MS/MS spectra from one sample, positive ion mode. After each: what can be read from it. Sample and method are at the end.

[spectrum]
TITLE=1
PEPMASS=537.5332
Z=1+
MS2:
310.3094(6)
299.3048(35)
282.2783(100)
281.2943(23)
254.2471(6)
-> Tentatively N-[2-(hexadecanoylamino)ethyl]hexadecanamide, CCCCCCCCCCCCCCCC(=O)NCCNC(=O)CCCCCCCCCCCCCCC or a related isomer (C34H68N2O2, [M+H]+). Class: Fatty Acyls. Estimated probability 0.57. RT 3491 s.
Annotated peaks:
- 310.3094 C20H40NO+
- 299.3048 C18H39N2O+
- 282.2783 C18H36NO+
- 281.2943 C18H37N2+
- 254.2471 C16H32NO+
Possible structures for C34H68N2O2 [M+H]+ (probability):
- N-[2-(hexadecanoylamino)ethyl]hexadecanamide, CCCCCCCCCCCCCCCC(=O)NCCNC(=O)CCCCCCCCCCCCCCC, p=0.57
- CCCCCCCCCCCCCCCCCC(=O)NCCNC(=O)CCCCCCCCCCCCC (in silico), p=0.04
- not listed, p=0.39

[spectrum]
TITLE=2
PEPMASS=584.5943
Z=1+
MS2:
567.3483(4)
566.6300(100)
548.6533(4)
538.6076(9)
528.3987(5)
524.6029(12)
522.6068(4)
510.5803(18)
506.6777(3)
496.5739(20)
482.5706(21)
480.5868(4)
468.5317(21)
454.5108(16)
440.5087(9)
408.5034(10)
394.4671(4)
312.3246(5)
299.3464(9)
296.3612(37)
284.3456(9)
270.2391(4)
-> Likely inorganic or metal-containing ion. Estimated probability 0.65. RT 3494 s.

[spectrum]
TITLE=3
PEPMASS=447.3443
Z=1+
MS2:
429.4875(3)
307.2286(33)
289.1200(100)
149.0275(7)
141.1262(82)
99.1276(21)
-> Likely formula C28H46O4 ([M+H]+, ion C28H47O4+). Much of the strong signal is not assigned to this ion. RT 3496 s.

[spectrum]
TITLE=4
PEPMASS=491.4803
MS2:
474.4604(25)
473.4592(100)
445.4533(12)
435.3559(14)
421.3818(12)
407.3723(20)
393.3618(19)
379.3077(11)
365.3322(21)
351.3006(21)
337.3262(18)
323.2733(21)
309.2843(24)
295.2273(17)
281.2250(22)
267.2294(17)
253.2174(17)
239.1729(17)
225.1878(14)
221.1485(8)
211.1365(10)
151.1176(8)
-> Best ion formula, uncertain: C33H63O2+. This scan alone may not settle the call. Much of the strong signal is not assigned to this ion. RT 3503 s.

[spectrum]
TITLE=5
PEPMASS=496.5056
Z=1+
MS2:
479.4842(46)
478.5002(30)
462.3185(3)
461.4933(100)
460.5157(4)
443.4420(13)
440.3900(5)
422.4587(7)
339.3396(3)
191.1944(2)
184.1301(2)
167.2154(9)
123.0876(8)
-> Best ion formula, uncertain: C32H66NO2+. This scan alone may not settle the call. Estimated probability 0.87. RT 3511 s.

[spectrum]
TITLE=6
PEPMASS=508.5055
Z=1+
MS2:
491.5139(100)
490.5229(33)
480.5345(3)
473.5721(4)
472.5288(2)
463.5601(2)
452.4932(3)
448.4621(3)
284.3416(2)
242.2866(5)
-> Composition C33H66NO2+; not identified further. This scan alone may not settle the call. Much of the strong signal is not assigned to this ion. RT 3517 s.

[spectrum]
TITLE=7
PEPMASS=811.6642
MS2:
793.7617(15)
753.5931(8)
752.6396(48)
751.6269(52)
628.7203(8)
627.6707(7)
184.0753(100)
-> Probably SM 42:3;O2, C47H91N2O6P, as [M+H]+. Estimated probability 0.82. RT 3528 s.
Annotated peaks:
- 184.0753 C12H10NO+

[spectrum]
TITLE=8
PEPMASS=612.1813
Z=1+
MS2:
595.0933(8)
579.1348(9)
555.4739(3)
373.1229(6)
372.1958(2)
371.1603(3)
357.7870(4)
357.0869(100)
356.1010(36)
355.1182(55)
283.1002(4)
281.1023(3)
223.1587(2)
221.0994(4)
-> Likely siloxane background ion. This scan alone may not settle the call. Estimated probability 0.93. RT 3546 s.

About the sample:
Species: Homo sapiens
Mass spectrometer: LTQ Orbitrap Velos
Preparation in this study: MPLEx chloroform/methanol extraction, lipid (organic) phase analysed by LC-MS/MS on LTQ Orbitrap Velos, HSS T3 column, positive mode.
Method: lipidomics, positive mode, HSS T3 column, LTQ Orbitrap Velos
Time: 12 h
Extract: MPLEx chloroform phase (lipids)
Treatment: icMERS-CoV infection
Material: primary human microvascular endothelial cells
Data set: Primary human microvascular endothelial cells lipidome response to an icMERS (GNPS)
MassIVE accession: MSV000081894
